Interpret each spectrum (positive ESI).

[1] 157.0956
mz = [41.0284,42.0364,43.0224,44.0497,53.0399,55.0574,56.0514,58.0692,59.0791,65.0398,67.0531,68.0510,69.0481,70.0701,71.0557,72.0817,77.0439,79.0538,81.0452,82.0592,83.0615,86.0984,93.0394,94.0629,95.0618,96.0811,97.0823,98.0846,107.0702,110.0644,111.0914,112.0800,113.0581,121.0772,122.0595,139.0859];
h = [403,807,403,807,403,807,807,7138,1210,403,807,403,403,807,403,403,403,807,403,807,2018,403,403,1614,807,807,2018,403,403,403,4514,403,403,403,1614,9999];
Tentative composition C7H13N2O2+. The call may need more than this one scan. Observed at 314 s.

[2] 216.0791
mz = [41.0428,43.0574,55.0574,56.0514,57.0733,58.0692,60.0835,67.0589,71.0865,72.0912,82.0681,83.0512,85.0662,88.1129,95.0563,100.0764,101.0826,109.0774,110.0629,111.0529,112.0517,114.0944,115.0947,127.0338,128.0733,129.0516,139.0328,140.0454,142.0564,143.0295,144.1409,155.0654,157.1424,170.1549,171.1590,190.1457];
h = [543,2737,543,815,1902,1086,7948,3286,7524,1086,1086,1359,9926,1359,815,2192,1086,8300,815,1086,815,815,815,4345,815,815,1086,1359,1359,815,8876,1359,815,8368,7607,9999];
Tentative composition C8H14N3O2S+. The call may need more than this one scan. Some main peaks are unassigned, so the spectrum may be mixed. Observed at 344 s.

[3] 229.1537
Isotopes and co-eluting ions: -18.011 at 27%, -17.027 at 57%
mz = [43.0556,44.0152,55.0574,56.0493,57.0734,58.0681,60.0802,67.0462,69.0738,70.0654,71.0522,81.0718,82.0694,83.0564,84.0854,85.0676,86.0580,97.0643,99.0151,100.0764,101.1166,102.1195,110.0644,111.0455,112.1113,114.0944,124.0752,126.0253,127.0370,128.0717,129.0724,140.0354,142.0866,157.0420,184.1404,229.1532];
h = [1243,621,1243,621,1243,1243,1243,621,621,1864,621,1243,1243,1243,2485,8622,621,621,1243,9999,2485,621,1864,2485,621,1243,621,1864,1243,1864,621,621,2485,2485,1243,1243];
Tentative composition C11H21N2O3+. The call may need more than this one scan. Some main peaks are unassigned, so the spectrum may be mixed. Observed at 314 s.

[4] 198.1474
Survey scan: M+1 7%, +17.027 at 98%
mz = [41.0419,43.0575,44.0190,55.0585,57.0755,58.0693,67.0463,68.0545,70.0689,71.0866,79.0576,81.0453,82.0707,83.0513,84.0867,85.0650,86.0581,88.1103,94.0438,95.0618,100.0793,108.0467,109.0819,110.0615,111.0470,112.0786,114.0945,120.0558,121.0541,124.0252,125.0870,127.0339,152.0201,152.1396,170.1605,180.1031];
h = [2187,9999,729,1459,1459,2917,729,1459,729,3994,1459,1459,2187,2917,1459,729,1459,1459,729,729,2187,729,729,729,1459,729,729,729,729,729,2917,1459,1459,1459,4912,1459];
The ion is C11H20NO2+. This ion alone may not settle the call. Some main peaks are unassigned, so the spectrum may be mixed. Observed at 312 s.

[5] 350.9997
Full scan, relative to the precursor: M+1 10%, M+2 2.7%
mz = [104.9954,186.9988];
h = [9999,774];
Likely salt cluster ion: C8H12O8Na5+. Observed at 330 s.

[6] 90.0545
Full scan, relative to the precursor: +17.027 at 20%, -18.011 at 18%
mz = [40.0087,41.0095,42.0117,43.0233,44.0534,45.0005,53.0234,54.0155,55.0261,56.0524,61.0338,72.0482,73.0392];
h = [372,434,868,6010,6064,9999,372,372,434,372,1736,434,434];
The ion is C3H8NO2+. Some main peaks are unassigned, so the spectrum may be mixed. Observed at 346 s.

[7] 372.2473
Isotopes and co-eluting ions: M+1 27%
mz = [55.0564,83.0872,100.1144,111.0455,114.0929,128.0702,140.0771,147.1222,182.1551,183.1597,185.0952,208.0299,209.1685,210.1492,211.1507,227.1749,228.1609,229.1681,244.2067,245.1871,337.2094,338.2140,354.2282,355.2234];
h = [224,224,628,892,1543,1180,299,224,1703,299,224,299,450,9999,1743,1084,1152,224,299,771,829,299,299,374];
Tentative composition C18H34N3O5+. Observed at 314 s.
Fragment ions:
100.1144 = C6H14N+
111.0455 = C6H7O2+
114.0929 = C6H12NO+
128.0702 = C6H10NO2+
182.1551 = C11H20NO+
209.1685 = C12H21N2O+
210.1492 = C12H20NO2+
228.1609 = C12H22NO3+
245.1871 = C12H25N2O3+

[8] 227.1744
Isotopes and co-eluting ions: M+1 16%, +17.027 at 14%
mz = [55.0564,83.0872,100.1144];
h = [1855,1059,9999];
C12H23N2O2+; most likely C12H22N2O2 as [M+H]+. No structure assigned. Observed at 313 s.
Fragment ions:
83.0872 = C6H11+
100.1144 = C6H14N+

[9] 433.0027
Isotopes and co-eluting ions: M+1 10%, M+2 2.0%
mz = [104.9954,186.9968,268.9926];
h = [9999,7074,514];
Likely salt cluster ion: C10H15O10Na6+. Observed at 330 s.

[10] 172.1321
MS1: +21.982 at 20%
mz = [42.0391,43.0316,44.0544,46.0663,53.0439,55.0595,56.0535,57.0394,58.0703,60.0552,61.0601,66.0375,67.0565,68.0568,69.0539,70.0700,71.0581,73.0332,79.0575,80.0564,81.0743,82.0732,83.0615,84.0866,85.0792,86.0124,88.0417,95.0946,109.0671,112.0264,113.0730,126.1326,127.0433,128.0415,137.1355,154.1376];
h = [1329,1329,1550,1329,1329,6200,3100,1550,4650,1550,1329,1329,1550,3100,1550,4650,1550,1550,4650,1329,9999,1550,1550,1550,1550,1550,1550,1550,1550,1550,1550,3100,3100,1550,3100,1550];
Tentative composition C9H18NO2+. Some main peaks are unassigned, so the spectrum may be mixed. Observed at 351 s.

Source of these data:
Organism: Haliotis discus hannai
MS platform: ABI Sciex 5600 TripleTOF
Study design: Juvenile Pacific abalone were acclimated at 10 °C or 30 °C for 62 days, then exposed to acute 31 °C heat stress. Hepatopancreas metabolomes were compared before and after heat exposure to study metabolic adaptation to heat.
Material: hepatopancreas
Acclimation: 30 °C for 62 days
Method: positive ion mode, HILIC
Treatment: 31 °C acute heat for 3 hours
Sample metadata: heat exposure: group H exposure to 31°C for 3hours
Study: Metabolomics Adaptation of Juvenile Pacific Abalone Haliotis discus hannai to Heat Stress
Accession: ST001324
